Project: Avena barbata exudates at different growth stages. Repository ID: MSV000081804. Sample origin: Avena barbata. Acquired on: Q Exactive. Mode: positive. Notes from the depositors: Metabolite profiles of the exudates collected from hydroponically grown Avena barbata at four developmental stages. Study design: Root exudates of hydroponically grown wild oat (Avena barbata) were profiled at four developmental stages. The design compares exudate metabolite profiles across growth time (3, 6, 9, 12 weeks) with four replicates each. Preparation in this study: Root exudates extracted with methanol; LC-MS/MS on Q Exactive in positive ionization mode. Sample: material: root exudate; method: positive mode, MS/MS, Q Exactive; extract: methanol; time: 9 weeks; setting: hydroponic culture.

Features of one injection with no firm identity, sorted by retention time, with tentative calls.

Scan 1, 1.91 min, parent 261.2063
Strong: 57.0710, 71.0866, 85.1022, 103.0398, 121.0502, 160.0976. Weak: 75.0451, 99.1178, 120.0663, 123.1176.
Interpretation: By mass alone: 103.0398 C4H7O3+, 99.1178 C7H15+, 85.1022 C6H13+, 75.0451 C3H7O2+, 71.0866 C5H11+.

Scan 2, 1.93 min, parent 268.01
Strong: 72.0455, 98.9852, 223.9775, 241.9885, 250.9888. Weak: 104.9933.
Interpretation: Reads as inorganic or metal-containing ion. Estimated probability 0.80.

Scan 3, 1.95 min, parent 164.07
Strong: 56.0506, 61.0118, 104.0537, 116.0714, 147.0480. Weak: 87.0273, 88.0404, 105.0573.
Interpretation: By mass alone: 116.0714 C5H10NO2+, 88.0404 C3H6NO2+.

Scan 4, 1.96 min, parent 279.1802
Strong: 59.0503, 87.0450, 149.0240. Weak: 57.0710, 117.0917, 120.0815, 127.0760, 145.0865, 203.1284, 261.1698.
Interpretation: By mass alone: 145.0865 C7H13O3+, 117.0917 C6H13O2+, 87.0450 C4H7O2+.

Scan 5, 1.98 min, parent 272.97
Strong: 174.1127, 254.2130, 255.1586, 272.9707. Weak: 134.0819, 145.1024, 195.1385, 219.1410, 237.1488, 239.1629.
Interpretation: No annotation.

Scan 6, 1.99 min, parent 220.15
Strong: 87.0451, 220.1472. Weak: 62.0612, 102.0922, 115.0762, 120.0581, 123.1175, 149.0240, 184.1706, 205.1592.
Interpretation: By mass alone: 102.0922 C5H12NO+.

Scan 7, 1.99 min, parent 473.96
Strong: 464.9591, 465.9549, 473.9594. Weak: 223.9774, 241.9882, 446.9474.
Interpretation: Reads as inorganic or metal-containing ion. Estimated probability 0.80.

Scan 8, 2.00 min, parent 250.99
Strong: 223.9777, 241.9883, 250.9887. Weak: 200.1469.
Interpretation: Reads as inorganic or metal-containing ion. Estimated probability 0.80.

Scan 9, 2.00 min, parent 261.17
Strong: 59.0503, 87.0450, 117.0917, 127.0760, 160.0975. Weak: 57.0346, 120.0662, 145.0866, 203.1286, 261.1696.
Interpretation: By mass alone: 145.0866 C7H13O3+, 127.0760 C7H11O2+, 117.0917 C6H13O2+, 87.0450 C4H7O2+.

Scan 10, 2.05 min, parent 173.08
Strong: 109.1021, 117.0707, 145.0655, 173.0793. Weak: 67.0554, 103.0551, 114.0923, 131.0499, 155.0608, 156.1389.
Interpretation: Unassigned.

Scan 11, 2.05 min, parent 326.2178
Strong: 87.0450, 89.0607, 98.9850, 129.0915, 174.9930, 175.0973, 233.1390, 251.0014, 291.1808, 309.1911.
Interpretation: By mass alone: 89.0607 C4H9O2+, 87.0450 C4H7O2+.

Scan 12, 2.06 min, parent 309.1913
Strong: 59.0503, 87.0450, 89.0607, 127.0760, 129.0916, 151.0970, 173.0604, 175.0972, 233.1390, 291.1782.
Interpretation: By mass alone: 129.0916 C7H13O2+, 89.0607 C4H9O2+, 87.0450 C4H7O2+.

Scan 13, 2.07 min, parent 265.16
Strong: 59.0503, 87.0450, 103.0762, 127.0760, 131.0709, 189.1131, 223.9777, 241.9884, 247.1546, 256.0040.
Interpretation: By mass alone: 131.0709 C6H11O3+, 103.0762 C5H11O2+, 87.0450 C4H7O2+.

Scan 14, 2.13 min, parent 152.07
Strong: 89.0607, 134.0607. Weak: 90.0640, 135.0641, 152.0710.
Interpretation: By mass alone: 89.0607 C4H9O2+.

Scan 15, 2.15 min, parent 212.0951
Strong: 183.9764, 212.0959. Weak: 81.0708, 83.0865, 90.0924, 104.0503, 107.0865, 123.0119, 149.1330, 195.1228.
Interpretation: By mass alone: 149.1330 C11H17+, 107.0865 C8H11+, 104.0503 C7H6N+, 90.0924 C4H12NO+, 83.0865 C6H11+, 81.0708 C6H9+.

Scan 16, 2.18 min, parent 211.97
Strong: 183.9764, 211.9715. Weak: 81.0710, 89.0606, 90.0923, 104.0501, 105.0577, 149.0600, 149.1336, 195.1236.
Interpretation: No annotation.

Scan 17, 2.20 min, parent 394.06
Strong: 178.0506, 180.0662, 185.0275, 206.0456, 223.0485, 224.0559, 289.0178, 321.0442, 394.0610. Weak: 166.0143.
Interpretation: Reads as calcium adduct ion (CaC16H19N2O5Cl+). Estimated probability 0.61.

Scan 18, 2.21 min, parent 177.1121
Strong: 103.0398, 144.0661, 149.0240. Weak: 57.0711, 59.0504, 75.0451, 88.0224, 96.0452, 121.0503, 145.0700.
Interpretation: By mass alone: 103.0398 C4H7O3+, 75.0451 C3H7O2+.

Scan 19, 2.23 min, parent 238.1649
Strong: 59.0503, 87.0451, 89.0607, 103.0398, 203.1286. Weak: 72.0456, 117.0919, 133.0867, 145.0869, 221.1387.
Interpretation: By mass alone: 133.0867 C6H13O3+, 117.0919 C6H13O2+, 89.0607 C4H9O2+.

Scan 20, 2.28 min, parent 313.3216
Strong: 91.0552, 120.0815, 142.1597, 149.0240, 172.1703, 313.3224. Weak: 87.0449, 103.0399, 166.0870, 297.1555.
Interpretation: By mass alone: 142.1597 C9H20N+, 103.0399 C4H7O3+, 91.0552 C7H7+, 87.0449 C4H7O2+.

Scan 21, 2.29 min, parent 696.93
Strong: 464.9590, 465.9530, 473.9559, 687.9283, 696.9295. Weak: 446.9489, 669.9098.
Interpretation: Reads as inorganic or metal-containing ion. Estimated probability 0.80.

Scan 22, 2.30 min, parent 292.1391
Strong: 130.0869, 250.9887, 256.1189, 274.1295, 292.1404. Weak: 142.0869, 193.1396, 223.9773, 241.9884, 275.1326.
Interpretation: By mass alone: 142.0869 C7H12NO2+, 130.0869 C6H12NO2+.

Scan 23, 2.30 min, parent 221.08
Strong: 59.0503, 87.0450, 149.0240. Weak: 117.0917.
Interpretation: By mass alone: 87.0450 C4H7O2+.

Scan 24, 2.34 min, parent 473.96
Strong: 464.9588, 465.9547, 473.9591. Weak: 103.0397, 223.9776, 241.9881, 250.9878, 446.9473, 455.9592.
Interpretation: Reads as inorganic or metal-containing ion. Estimated probability 0.80.

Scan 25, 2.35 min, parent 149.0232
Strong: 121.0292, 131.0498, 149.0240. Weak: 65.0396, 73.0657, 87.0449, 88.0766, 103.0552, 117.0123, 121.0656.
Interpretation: By mass alone: 87.0449 C4H7O2+, 65.0396 C5H5+.

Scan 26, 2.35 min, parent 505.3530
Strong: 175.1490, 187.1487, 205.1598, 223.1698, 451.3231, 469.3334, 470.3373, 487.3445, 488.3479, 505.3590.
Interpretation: No confident match or formula.

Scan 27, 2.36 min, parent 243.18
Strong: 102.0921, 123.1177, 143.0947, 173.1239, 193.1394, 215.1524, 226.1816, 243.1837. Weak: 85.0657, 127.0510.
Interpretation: By mass alone: 123.1177 C9H15+, 102.0921 C5H12NO+, 85.0657 C5H9O+.

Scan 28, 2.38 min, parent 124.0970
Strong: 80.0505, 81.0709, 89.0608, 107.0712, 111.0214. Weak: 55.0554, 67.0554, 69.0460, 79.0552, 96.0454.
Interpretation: By mass alone: 107.0712 C4H11O3+.

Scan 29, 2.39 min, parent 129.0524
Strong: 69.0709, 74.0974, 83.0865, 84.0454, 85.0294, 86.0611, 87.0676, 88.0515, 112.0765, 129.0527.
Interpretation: By mass alone: 85.0294 C4H5O2+, 84.0454 C4H6NO+.

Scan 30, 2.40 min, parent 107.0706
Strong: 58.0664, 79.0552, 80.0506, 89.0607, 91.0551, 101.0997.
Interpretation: By mass alone: 89.0607 C4H9O2+.
